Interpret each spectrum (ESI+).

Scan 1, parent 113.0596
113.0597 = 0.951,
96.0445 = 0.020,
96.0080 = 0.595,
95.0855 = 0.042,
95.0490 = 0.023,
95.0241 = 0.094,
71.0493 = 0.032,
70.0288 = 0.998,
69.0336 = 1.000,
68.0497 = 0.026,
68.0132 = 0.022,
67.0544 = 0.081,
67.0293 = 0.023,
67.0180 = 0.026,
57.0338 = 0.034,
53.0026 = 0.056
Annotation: Composition C6H9O2+; not identified further. Observed at 0.0 min.

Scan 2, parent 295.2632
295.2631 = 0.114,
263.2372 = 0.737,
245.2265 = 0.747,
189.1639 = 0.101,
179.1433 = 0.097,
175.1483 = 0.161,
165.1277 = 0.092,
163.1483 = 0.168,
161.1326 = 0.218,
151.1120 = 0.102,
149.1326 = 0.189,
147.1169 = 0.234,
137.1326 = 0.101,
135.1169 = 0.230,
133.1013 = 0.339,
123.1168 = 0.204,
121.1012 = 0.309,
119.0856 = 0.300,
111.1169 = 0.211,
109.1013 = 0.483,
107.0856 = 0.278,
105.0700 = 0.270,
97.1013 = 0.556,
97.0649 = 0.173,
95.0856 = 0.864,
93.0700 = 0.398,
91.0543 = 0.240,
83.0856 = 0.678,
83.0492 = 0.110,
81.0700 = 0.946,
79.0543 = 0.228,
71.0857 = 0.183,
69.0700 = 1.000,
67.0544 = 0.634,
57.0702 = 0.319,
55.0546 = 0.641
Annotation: Tentatively the lipid FA 18:1;O methyl ester (C19H36O3, [M+H-H2O]+). (p = 0.66). Observed at 0.0 min.
Peaks: 55.0546 = C4H7+; 57.0702 = C4H9+; 67.0544 = C5H7+; 69.0700 = C5H9+; 71.0857 = C5H11+; 79.0543 = C6H7+; 81.0700 = C6H9+; 83.0492 = C5H7O+; 83.0856 = C6H11+; 91.0543 = C7H7+; 93.0700 = C7H9+; 95.0856 = C7H11+; 97.0649 = C6H9O+ loss of C13H26O; 97.1013 = C7H13+ loss of C12H22O2; 105.0700 = C8H9+ loss of C11H26O2; 107.0856 = C8H11+ loss of C11H24O2; 109.1013 = C8H13+ loss of C11H22O2; 111.1169 = C8H15+ loss of C11H20O2; 119.0856 = C9H11+ loss of C10H24O2; 121.1012 = C9H13+ loss of C10H22O2; 123.1168 = C9H15+ loss of C10H20O2; 133.1013 = C10H13+ loss of C9H22O2; 135.1169 = C10H15+ loss of C9H20O2; 137.1326 = C10H17+ loss of C9H18O2; 147.1169 = C11H15+ loss of C8H20O2; 149.1326 = C11H17+ loss of C8H18O2; 151.1120 = C10H15O+ loss of C9H20O; 161.1326 = C12H17+ loss of C7H18O2; 163.1483 = C12H19+ loss of C7H16O2; 165.1277 = C11H17O+ loss of C8H18O; 179.1433 = C12H19O+ loss of C7H16O; 245.2265 = C18H29+ loss of CH6O2; 263.2372 = C18H31O+ loss of CH4O; 295.2631 = C19H35O2+ (precursor)

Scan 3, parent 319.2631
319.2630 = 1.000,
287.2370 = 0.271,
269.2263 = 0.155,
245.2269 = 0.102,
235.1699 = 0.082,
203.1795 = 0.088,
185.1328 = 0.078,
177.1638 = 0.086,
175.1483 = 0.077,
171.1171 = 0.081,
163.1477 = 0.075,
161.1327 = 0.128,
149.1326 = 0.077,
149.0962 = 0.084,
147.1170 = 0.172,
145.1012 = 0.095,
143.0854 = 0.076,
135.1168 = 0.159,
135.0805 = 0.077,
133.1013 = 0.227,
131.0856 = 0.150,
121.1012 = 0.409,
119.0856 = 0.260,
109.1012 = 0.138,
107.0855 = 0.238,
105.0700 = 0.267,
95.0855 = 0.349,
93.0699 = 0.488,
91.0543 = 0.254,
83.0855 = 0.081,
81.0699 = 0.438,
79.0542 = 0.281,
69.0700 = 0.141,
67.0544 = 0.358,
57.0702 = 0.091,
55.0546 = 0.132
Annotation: Tentatively the lipid FA 20:3;O methyl ester (C21H36O3, [M+H-H2O]+). (p = 0.74). Observed at 0.0 min.
Peaks: 55.0546 = C4H7+; 57.0702 = C4H9+; 67.0544 = C5H7+; 69.0700 = C5H9+; 79.0542 = C6H7+; 81.0699 = C6H9+; 83.0855 = C6H11+; 91.0543 = C7H7+; 93.0699 = C7H9+; 95.0855 = C7H11+; 105.0700 = C8H9+; 107.0855 = C8H11+; 109.1012 = C8H13+; 119.0856 = C9H11+; 121.1012 = C9H13+ loss of C12H22O2; 131.0856 = C10H11+ loss of C11H24O2; 133.1013 = C10H13+ loss of C11H22O2; 135.0805 = C9H11O+ loss of C12H24O; 135.1168 = C10H15+ loss of C11H20O2; 143.0854 = C11H11+ loss of C10H24O2; 145.1012 = C11H13+ loss of C10H22O2; 147.1170 = C11H15+ loss of C10H20O2; 149.0962 = C10H13O+ loss of C11H22O; 149.1326 = C11H17+ loss of C10H18O2; 161.1327 = C12H17+ loss of C9H18O2; 163.1477 = C12H19+ loss of C9H16O2; 171.1171 = C13H15+ loss of C8H20O2; 175.1483 = C13H19+ loss of C8H16O2; 177.1638 = C13H21+ loss of C8H14O2; 203.1795 = C15H23+ loss of C6H12O2; 235.1699 = C15H23O2+ loss of C6H12; 245.2269 = C18H29+ loss of C3H6O2; 269.2263 = C20H29+ loss of CH6O2; 287.2370 = C20H31O+ loss of CH4O; 319.2630 = C21H35O2+ (precursor)

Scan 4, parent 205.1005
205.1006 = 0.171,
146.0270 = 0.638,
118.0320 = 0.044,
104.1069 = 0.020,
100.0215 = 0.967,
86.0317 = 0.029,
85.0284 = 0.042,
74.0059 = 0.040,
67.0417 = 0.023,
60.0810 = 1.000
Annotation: Tentative composition C8H17N2O2S+. (p = 0.69). Observed at 0.3 min.
Structure candidates for C8H17N2O2S [M]+, most likely first: C[N+](C)(C)CC1NC(C(=O)O)CS1 (in silico), p=0.17; other, p=0.83
Peaks: 60.0810 = C3H10N+ loss of C5H7NO2S; 74.0059 = C2H4NS+ loss of C6H13NO2; 85.0284 = C4H5O2+ loss of C4H12N2S; 100.0215 = C4H6NS+ loss of C4H11NO2; 118.0320 = C4H8NOS+ loss of C4H9NO; 146.0270 = C5H8NO2S+ loss of C3H9N; 205.1006 = C8H17N2O2S+ (precursor)

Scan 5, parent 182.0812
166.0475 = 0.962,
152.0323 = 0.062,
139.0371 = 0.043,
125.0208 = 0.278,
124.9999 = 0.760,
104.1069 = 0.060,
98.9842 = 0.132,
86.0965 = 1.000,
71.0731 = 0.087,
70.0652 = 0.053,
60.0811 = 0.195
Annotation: Composition C9H12NO3+; not identified further. A better scan would help confirm this. Some main peaks are unassigned, so the spectrum may be mixed. Observed at 0.3 min.

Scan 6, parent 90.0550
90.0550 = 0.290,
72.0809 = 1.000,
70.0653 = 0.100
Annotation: Composition C3H8NO2+; not identified further. Some main peaks are unassigned, so the spectrum may be mixed. Observed at 0.3 min.

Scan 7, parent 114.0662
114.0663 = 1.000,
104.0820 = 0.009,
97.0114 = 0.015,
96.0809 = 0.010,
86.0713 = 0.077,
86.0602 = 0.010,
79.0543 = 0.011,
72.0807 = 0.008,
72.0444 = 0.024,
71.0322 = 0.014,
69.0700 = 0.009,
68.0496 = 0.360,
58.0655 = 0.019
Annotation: Composition C4H8N3O+; not identified further. Observed at 0.4 min.

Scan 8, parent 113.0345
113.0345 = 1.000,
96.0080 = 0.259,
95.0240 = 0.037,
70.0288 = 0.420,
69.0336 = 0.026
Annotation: Tentatively Uracil, O=c1cc[nH]c(=O)[nH]1 or a related isomer (C4H4N2O2, [M+H]+). (p = 0.57). Observed at 0.4 min.
Structure candidates for C4H4N2O2 [M+H]+, most likely first: Uracil, O=c1cc[nH]c(=O)[nH]1, p=0.39; other, p=0.61
Peaks: 70.0288 = C3H4NO+ loss of HNCO; 95.0240 = C4H3N2O+ loss of H2O; 96.0080 = C4H2NO2+ loss of NH3; 113.0345 = C4H5N2O2+ (precursor)

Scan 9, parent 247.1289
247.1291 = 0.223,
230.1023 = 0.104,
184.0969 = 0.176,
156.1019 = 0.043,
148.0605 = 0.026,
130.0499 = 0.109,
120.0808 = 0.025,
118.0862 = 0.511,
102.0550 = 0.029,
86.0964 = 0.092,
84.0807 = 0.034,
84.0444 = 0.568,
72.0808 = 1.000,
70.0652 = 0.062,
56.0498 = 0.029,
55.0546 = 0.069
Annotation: Likely gamma-glutamylvaline, CC(C)C(NC(=O)CCC(N)C(=O)O)C(=O)O (C10H18N2O5, [M+H]+). (p = 0.71). Observed at 0.6 min.
Structure candidates for C10H18N2O5 [M+H]+, most likely first: gamma-glutamylvaline, CC(C)C(NC(=O)CCC(N)C(=O)O)C(=O)O, p=0.71; 2-amino-5-[[(1S)-1-carboxybutyl]amino]-5-oxopentanoic acid, CCCC(NC(=O)CCC(N)C(=O)O)C(=O)O, p=0.04; other, p=0.25
Peaks: 55.0546 = C4H7+ loss of C6H12N2O5; 70.0652 = C4H8N+ loss of C6H11NO5; 72.0808 = C4H10N+ valine immonium; 84.0444 = C4H6NO+ loss of C6H13NO4; 86.0964 = C5H12N+ loss of C5H7NO5; 118.0862 = C5H12NO2+ (piece *NC(C(=O)O)C(C)C); 130.0499 = C5H8NO3+ (piece *C(=O)CCC(N)C(=O)O); 156.1019 = C8H14NO2+ loss of C2H5NO3; 184.0969 = C9H14NO3+ loss of CH5NO2; 230.1023 = C10H16NO5+ loss of NH3; 247.1291 = C10H19N2O5+ (precursor)

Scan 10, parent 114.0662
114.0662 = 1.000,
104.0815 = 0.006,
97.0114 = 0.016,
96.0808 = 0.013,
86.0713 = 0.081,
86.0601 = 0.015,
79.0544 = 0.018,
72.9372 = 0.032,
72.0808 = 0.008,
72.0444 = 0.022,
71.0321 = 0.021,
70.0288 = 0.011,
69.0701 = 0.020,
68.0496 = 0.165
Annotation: Composition C4H8N3O+; not identified further. Observed at 0.6 min.

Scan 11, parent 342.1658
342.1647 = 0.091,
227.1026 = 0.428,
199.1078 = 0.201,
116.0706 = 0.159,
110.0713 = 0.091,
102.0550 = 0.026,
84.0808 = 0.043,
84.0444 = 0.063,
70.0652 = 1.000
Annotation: Likely Pro-Glu-Pro, O=C(O)CCC(NC(=O)C1CCCN1)C(=O)N1CCCC1C(=O)O or a close isomer (C15H23N3O6, [M+H]+). (p = 0.73). Observed at 0.6 min.
Structure candidates for C15H23N3O6 [M+H]+, most likely first: Pro-Glu-Pro, O=C(O)CCC(NC(=O)C1CCCN1)C(=O)N1CCCC1C(=O)O, p=0.73; other, p=0.27
Peaks: 70.0652 = C4H8N+; 84.0444 = C4H6NO+; 84.0808 = C5H10N+; 110.0713 = C5H8N3+; 116.0706 = C5H10NO2+; 199.1078 = C9H15N2O3+ loss of C6H9NO3; 227.1026 = C10H15N2O4+ loss of C5H9NO2; 342.1647 = C15H24N3O6+ (precursor)

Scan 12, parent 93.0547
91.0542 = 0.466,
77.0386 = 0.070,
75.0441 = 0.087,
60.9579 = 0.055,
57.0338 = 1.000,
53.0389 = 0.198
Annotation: Likely Glycerol, OCC(O)CO (C3H8O3, [M+H]+). (p = 0.76). Observed at 0.7 min.
Structure candidates for C3H8O3 [M+H]+, most likely first: Glycerol, OCC(O)CO, p=0.76; other, p=0.24
Peaks: 57.0338 = C3H5O+ loss of 2 H2O; 75.0441 = C3H7O2+ loss of H2O

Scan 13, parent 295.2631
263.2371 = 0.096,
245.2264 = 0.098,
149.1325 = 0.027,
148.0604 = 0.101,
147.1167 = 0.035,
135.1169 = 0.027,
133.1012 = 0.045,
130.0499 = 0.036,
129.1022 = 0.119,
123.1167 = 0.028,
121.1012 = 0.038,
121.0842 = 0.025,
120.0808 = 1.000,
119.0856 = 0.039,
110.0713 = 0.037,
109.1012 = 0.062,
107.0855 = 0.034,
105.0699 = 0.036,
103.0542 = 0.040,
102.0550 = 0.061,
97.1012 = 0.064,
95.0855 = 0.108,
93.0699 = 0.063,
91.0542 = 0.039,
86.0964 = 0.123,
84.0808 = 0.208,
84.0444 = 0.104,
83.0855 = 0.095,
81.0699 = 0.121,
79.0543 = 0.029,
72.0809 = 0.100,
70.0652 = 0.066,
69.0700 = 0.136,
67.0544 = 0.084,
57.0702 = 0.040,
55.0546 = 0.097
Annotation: Small ions: 109.1012 C8H13+, 97.1012 C7H13+, 95.0855 C7H11+, 93.0699 C7H9+, 86.0964 C5H12N+, 84.0808 C5H10N+, 84.0444 C4H6NO+, 83.0855 C6H11+, 81.0699 C6H9+, 72.0809 C4H10N+, 70.0652 C4H8N+, 69.0700 C5H9+, 67.0544 C5H7+, 55.0546 C4H7+. Possible markers: 84.0808 (lysine or pipecolate immonium). Observed at 0.7 min.

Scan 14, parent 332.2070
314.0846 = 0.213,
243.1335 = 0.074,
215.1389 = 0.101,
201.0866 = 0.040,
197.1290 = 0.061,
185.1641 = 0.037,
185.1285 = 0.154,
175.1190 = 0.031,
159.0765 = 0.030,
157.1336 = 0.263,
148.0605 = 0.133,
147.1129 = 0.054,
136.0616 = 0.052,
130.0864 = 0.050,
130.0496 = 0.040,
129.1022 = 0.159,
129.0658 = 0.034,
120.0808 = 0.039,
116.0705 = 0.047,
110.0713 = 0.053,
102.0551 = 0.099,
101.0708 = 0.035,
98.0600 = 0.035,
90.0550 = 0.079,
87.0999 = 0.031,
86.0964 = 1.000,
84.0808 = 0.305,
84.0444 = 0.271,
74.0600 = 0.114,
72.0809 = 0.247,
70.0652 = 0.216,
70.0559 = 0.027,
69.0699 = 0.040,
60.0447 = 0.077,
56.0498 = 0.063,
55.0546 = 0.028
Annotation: Likely formula C16H29NO6 ([M+H]+, ion C16H30NO6+). A better scan would help confirm this. (p = 0.76). Observed at 0.7 min.
Structure candidates for C16H29NO6 [M+H]+, most likely first: 3-hydroxyundecanoyl glutamic acid, CCCCCCCCC(O)CC(=O)NC(CCC(=O)O)C(=O)O (in silico), p=0.12; other, p=0.88
Peaks: 56.0498 = C3H6N+; 60.0447 = C2H6NO+; 70.0652 = C4H8N+; 72.0809 = C4H10N+; 74.0600 = C3H8NO+; 84.0444 = C4H6NO+; 84.0808 = C5H10N+; 86.0964 = C5H12N+; 90.0550 = C3H8NO2+; 102.0551 = C4H8NO2+; 116.0705 = C5H10NO2+; 130.0496 = C5H8NO3+; 130.0864 = C6H12NO2+; 148.0605 = C5H10NO4+ loss of C11H20O2

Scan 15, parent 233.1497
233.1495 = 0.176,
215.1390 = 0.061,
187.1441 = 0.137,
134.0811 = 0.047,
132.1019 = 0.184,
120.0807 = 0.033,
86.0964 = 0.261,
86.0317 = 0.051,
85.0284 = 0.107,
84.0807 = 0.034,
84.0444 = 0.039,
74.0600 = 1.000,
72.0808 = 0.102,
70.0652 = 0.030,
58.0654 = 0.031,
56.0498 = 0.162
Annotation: Likely formula C10H20N2O4 ([M+H]+, ion C10H21N2O4+). Class: Carboxylic acids and derivatives. (p = 0.98). Observed at 0.8 min.
Structure candidates for C10H20N2O4 [M+H]+, most likely first: Threonylleucine, CC(C)CC(NC(=O)C(N)C(C)O)C(=O)O, p=0.30; Thr-Ile, CCC(C)C(NC(=O)C(N)C(C)O)C(=O)O, p=0.10; other, p=0.60
Peaks: 56.0498 = C3H6N+ loss of C7H15NO4; 72.0808 = C4H10N+ loss of C6H11NO4; 74.0600 = C3H8NO+ loss of C7H13NO3; 85.0284 = C4H5O2+ loss of C6H16N2O2; 86.0964 = C5H12N+ loss of C5H9NO4; 132.1019 = C6H14NO2+ loss of C4H7NO2; 134.0811 = C5H12NO3+ loss of C5H9NO; 187.1441 = C9H19N2O2+ loss of CH2O2; 215.1390 = C10H19N2O3+ loss of H2O; 233.1495 = C10H21N2O4+ (precursor)

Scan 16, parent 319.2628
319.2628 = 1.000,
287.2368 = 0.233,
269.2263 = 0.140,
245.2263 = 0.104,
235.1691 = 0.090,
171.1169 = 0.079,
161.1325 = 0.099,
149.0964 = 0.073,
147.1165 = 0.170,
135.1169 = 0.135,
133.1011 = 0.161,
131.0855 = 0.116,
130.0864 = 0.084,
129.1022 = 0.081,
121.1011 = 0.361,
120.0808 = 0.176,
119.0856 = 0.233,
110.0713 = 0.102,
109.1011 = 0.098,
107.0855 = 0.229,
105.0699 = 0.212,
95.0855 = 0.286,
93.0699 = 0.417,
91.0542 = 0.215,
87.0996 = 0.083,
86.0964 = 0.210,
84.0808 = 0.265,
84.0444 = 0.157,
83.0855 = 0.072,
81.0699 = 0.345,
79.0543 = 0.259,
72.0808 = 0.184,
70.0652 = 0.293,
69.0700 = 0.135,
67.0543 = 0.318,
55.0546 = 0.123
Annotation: Losses from the precursor: CH4O to 287.2368. Small ions: 161.1325 C12H17+, 149.0964 C10H13O+, 147.1165 C11H15+, 135.1169 C10H15+, 133.1011 C10H13+, 131.0855 C10H11+, 121.1011 C9H13+, 119.0856 C9H11+, 110.0713 C5H8N3+, 109.1011 C8H13+, 107.0855 C8H11+, 105.0699 C8H9+, 95.0855 C7H11+, 93.0699 C7H9+, 91.0542 C7H7+, 86.0964 C5H12N+, 84.0808 C5H10N+, 84.0444 C4H6NO+, 83.0855 C6H11+, 81.0699 C6H9+, 79.0543 C6H7+, 72.0808 C4H10N+, 70.0652 C4H8N+, 69.0700 C5H9+, 67.0543 C5H7+, 55.0546 C4H7+. Possible markers: 110.0713 (histidine immonium), 91.0542 (benzyl or tropylium), 86.0964 (leucine or isoleucine immonium). Observed at 0.8 min.

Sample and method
Organism: Mus musculus
Acquired on: Q Exactive
Study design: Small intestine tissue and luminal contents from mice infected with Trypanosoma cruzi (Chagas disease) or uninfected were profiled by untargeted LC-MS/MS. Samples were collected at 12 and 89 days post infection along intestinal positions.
Setting: ileum
Health: healthy
Treatment: uninfected control
Distance from anus: 15 cm
Time: 89 days post infection
Method: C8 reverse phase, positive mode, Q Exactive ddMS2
Material: small intestine tissue
Project: Mice GIMap Small-Intestine Positive
